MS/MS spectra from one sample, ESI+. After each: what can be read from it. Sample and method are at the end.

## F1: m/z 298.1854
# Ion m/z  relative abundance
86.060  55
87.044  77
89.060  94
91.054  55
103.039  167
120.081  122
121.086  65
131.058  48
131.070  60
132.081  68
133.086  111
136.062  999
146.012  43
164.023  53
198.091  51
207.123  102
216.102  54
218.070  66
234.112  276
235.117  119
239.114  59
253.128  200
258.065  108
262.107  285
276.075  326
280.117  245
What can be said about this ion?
Ion formula C12H28NO7+; adduct and structure open. A better scan would help confirm this. Retention time: 0.5 min.

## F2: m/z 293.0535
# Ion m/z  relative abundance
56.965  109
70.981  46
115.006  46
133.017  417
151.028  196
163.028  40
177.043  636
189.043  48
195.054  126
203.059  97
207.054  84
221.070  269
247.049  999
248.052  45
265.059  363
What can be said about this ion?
Likely calcium adduct ion: CaC9H17O8+. (p = 0.74). Retention time: 0.5 min.

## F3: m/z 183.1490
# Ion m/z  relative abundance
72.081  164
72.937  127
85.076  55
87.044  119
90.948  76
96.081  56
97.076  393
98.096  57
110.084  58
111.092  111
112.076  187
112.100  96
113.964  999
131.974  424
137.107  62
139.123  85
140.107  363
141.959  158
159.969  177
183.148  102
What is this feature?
Tentative composition C10H19N2O+. Much of the strong signal is not assigned to this ion. Retention time: 0.5 min.

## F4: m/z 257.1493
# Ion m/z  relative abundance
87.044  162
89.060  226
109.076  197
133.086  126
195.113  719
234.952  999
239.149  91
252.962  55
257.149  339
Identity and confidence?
C12H21N2O4+; most likely C12H20N2O4 as [M+H]+. No structure assigned. A better scan would help confirm this. (p = 0.83). Retention time: 0.5 min.
Peak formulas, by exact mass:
  257.149: C12H21N2O4+ (precursor)
  195.113: C10H15N2O2+
  109.076: C6H9N2+
  89.060: C4H9O2+
  87.044: C4H7O2+

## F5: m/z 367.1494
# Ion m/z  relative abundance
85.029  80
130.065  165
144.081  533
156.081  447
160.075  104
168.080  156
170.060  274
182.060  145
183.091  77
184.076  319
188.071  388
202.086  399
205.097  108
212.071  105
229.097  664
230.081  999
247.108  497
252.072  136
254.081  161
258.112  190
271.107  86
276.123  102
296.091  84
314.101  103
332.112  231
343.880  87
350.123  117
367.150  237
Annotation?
Losses from the precursor: NH3 to 350.123, H2O + NH3 to 332.112, C6H10O5 to 205.097. Candidate ion formulas, none certain: C17H23N2O7+, score 0.91. The first would be C17H22N2O7 as [M+H]+. Under C17H23N2O7+: fragment formulas: 350.123 C17H20NO7+, 332.112 C17H18NO6+, 314.101 C17H16NO5+, 296.091 C17H14NO4+, 276.123 C15H18NO4+, 271.107 C15H15N2O3+, 258.112 C15H16NO3+, 254.081 C15H12NO3+, 247.108 C13H15N2O3+, 230.081 C13H12NO3+, 229.097 C13H13N2O2+, 205.097 C11H13N2O2+, 202.086 C12H12NO2+, 188.071 C11H10NO2+, 184.076 C12H10NO+, 183.091 C12H11N2+, 182.060 C12H8NO+, 170.060 C11H8NO+, 168.080 C12H10N+, 160.075 C10H10NO+, 156.081 C11H10N+, 144.081 C10H10N+, 130.065 C9H8N+, 85.029 C4H5O2+. Retention time: 0.5 min.

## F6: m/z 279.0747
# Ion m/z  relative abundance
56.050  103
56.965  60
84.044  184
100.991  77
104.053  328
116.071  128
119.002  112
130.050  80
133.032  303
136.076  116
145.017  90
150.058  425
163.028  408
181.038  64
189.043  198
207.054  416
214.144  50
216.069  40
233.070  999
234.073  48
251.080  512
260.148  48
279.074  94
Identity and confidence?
Losses from the precursor: CO to 251.080, CH2O2 to 233.070. Fragments with one fitting formula: 136.076 C8H10NO+, 130.050 C5H8NO3+, 116.071 C5H10NO2+, 84.044 C4H6NO+, 56.050 C3H6N+. Retention time: 0.5 min.

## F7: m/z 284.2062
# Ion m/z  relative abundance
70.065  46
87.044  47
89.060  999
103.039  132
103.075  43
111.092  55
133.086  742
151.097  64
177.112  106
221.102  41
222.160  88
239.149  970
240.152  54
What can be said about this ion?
[M+NH4]+ of C12H26O6; best candidate, uncertain: 3,6,9,12,15-Pentaoxaheptadecan-1-ol, CCOCCOCCOCCOCCOCCO. Likely class: Organooxygen compounds. (p = 0.54). Retention time: 0.5 min.
Possible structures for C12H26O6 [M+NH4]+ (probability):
  0.54 3,6,9,12,15-Pentaoxaheptadecan-1-ol, CCOCCOCCOCCOCCOCCO
  0.46 not listed
Peak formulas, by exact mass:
  239.149: C10H23O6+
  151.097: C6H15O4+
  103.075: C5H11O2+
  103.039: C4H7O3+
  89.060: C4H9O2+
  87.044: C4H7O2+

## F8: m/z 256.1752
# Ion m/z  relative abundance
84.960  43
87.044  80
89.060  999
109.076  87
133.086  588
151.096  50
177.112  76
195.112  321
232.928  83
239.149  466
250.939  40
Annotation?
Likely pentaethylene glycol, OCCOCCOCCOCCOCCO or a close isomer (C10H22O6, [M+NH4]+). Likely class: Organooxygen compounds. (p = 0.72). Retention time: 0.5 min.
Possible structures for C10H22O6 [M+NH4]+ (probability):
  0.44 pentaethylene glycol, OCCOCCOCCOCCOCCO
  0.56 not listed
Peak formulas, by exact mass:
  239.149: C10H23O6+
  177.112: C8H17O4+
  151.096: C6H15O4+
  89.060: C4H9O2+
  87.044: C4H7O2+

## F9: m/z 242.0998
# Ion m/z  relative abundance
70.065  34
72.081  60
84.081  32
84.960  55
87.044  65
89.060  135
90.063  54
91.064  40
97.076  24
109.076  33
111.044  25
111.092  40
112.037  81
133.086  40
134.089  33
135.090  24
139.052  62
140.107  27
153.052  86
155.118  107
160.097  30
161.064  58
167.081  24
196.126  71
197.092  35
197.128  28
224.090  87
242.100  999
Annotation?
Tentative composition C9H17NNaO5+. A better scan would help confirm this. Retention time: 0.5 min.

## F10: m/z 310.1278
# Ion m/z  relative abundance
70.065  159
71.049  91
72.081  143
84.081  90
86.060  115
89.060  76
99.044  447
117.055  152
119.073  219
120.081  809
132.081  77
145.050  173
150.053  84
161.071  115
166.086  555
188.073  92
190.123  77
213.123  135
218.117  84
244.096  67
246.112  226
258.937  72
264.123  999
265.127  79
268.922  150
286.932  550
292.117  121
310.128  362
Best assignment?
Tentative composition C15H20NO6+. A better scan would help confirm this. (p = 0.82). Retention time: 0.5 min.
Peak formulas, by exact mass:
  310.128: C15H20NO6+ (precursor)
  292.117: C15H18NO5+
  264.123: C14H18NO4+
  246.112: C14H16NO3+
  244.096: C14H14NO3+
  218.117: C13H16NO2+
  190.123: C12H16NO+
  166.086: C9H12NO2+
  145.050: C6H9O4+
  132.081: C9H10N+
  120.081: C8H10N+
  119.073: C8H9N+•
  117.055: C5H9O3+
  99.044: C5H7O2+
  89.060: C4H9O2+
  86.060: C4H8NO+
  84.081: C5H10N+
  72.081: C4H10N+
  71.049: C4H7O+
  70.065: C4H8N+

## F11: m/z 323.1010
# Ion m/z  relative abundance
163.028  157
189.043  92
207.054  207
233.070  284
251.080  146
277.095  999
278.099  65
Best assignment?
Likely metal adduct ion. (p = 0.51). Retention time: 0.6 min.

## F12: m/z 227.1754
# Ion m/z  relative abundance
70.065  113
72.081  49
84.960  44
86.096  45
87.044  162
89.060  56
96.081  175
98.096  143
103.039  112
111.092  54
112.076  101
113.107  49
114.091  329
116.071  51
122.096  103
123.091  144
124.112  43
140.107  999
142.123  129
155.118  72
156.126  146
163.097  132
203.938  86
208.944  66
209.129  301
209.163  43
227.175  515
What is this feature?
C12H23N2O2+; most likely C12H22N2O2 as [M+H]+. No structure assigned. (p = 0.84). Retention time: 0.6 min.
Peak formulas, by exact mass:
  227.175: C12H23N2O2+ (precursor)
  155.118: C8H15N2O+
  142.123: C8H16NO+
  140.107: C8H14NO+
  124.112: C8H14N+
  123.091: C7H11N2+
  122.096: C8H12N+
  116.071: C5H10NO2+
  114.091: C6H12NO+
  113.107: C6H13N2+
  112.076: C6H10NO+
  111.092: C6H11N2+
  98.096: C6H12N+
  96.081: C6H10N+
  87.044: C4H7O2+
  86.096: C5H12N+
  72.081: C4H10N+
  70.065: C4H8N+

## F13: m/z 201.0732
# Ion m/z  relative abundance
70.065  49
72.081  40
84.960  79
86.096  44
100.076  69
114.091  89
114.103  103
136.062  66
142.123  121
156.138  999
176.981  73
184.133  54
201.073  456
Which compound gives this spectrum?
Ion formula C7H14NaO5+; adduct and structure open. Another ion of the same compound would help confirm this. Much of the strong signal is not assigned to this ion. Retention time: 0.6 min.

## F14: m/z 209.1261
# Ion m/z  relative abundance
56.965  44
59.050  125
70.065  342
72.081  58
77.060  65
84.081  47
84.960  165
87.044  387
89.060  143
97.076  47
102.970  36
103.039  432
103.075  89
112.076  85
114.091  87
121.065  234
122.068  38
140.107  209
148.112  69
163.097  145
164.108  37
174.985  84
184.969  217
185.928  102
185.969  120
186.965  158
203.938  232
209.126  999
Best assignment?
Tentative composition C9H18N2NaO2+. (p = 0.59). Retention time: 0.6 min.
Peak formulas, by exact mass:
  209.126: C9H18N2NaO2+ (precursor)
  140.107: C8H14NO+
  121.065: C8H9O+
  114.091: C6H12NO+
  112.076: C6H10NO+
  103.075: C5H11O2+
  97.076: C5H9N2+
  87.044: C4H7O2+
  84.081: C5H10N+
  77.060: C3H9O2+
  72.081: C4H10N+
  70.065: C4H8N+
  59.050: C3H7O+

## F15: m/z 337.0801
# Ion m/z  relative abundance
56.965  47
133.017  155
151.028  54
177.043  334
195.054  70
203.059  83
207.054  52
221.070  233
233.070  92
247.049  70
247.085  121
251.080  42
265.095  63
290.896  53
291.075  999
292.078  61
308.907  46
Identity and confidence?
Likely metal adduct ion. (p = 0.57). Retention time: 0.6 min.

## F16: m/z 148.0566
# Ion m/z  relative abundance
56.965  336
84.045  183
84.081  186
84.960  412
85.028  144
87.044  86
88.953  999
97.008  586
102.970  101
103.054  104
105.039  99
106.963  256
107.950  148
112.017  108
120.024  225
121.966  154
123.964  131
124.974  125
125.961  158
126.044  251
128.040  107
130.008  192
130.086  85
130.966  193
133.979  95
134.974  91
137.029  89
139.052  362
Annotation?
Fragments with one fitting formula: 87.044 C4H7O2+. Retention time: 0.6 min.

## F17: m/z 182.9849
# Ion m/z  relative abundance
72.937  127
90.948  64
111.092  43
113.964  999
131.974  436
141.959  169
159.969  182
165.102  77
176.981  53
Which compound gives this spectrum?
Likely inorganic or metal-containing ion. (p = 0.80). Retention time: 0.6 min.

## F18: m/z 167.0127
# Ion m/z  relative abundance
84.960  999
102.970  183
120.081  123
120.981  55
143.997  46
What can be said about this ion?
Likely calcium adduct ion: CaC5H7N2O2+. (p = 0.86). Retention time: 0.6 min.

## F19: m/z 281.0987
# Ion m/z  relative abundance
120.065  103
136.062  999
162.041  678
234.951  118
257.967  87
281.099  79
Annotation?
[M+H]+ of C10H12N6O4; best candidate, uncertain: 3-hydroxy-2-(7H-purin-6-ylcarbamoylamino)butanoic acid, CC(O)C(NC(=O)Nc1ncnc2nc[nH]c12)C(=O)O. (p = 0.51). Retention time: 0.6 min.
Possible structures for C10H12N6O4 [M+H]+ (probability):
  0.51 3-hydroxy-2-(7H-purin-6-ylcarbamoylamino)butanoic acid, CC(O)C(NC(=O)Nc1ncnc2nc[nH]c12)C(=O)O
  0.49 not listed
Peak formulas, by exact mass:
  281.099: C10H13N6O4+ (precursor)
  162.041: C6H4N5O+
  136.062: C5H6N5+
  120.065: C4H10NO3+

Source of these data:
Species: Homo sapiens
Instrument: Q Exactive
Study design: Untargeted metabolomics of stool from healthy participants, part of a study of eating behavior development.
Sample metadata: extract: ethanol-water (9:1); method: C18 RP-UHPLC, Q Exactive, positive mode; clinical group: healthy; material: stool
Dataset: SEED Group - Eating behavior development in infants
